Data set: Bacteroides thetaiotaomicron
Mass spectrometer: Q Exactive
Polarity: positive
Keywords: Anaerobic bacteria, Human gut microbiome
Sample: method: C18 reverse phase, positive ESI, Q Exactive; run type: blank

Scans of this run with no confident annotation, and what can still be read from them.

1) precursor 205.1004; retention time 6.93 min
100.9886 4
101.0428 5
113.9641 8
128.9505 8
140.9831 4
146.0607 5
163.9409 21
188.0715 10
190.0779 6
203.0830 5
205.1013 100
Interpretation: Ion formula probably C16H13+. May be an in-source fragment.

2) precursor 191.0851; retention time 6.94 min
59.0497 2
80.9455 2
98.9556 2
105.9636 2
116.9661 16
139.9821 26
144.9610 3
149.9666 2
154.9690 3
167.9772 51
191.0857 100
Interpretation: Ion formula probably C15H11+. May be an in-source fragment.

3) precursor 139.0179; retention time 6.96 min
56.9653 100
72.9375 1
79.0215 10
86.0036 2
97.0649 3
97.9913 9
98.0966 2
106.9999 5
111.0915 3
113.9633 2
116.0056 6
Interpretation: Probably not a sample metabolite as such: calcium adduct ion, CaC4H7N2O+.

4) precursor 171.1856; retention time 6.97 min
55.0549 1
70.0653 2
72.0446 2
72.0810 12 C4H10N+ loss of C6H13N
78.9973 5
84.0446 6
86.0965 6 C5H12N+ loss of C5H11N
89.0710 3
97.0077 12
98.0968 2
100.1121 100 C6H14N+ loss of C4H9N
102.0134 1
113.1073 15 C6H13N2+ loss of C4H10
120.0238 9
128.1435 3
129.9532 1
130.0081 25
130.0500 11
141.1387 2
142.1466 63
148.0186 13
171.1857 16 C10H23N2+ (precursor)
Interpretation: Likely formula C10H22N2 ([M+H]+, ion C10H23N2+).

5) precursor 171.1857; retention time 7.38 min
72.0811 11 C4H10N+ loss of C6H13N
78.9972 2
84.0446 3
86.0965 5 C5H12N+ loss of C5H11N
97.0077 5
100.1121 100 C6H14N+ loss of C4H9N
102.0129 1
113.1074 11 C6H13N2+ loss of C4H10
120.0239 4
128.1435 3
130.0080 12
130.0499 5
141.1385 1
142.1466 42
148.0186 7
171.1857 15 C10H23N2+ (precursor)
Interpretation: Likely formula C10H22N2 ([M+H]+, ion C10H23N2+).

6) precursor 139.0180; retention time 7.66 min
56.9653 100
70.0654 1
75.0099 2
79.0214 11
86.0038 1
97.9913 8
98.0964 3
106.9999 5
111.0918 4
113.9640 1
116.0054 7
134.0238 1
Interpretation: Probably not a sample metabolite as such: calcium adduct ion, CaC4H7N2O+.

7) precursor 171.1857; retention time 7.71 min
55.0548 1
72.0811 11 C4H10N+ loss of C6H13N
78.9972 4
84.0446 7
86.0964 6 C5H12N+ loss of C5H11N
89.0711 2
97.0077 10
98.0963 2
100.1121 100 C6H14N+ loss of C4H9N
102.0132 1
113.1074 17 C6H13N2+ loss of C4H10
120.0236 6
126.0911 1
128.1435 3
130.0081 17
130.0500 9
141.1388 2
142.1466 64
148.0185 11
171.1856 18 C10H23N2+ (precursor)
Interpretation: Likely formula C10H22N2 ([M+H]+, ion C10H23N2+).

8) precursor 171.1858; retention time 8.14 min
72.0811 12 C4H10N+ loss of C6H13N
78.9972 2
84.0446 4
86.0966 7 C5H12N+ loss of C5H11N
97.0078 6
100.1122 100 C6H14N+ loss of C4H9N
102.0129 1
113.1074 14 C6H13N2+ loss of C4H10
114.1276 2
120.0239 3
128.1437 3
130.0082 10
130.0500 5
141.1387 2
142.1466 58
148.0187 7
171.1858 16 C10H23N2+ (precursor)
Interpretation: Likely formula C10H22N2 ([M+H]+, ion C10H23N2+).
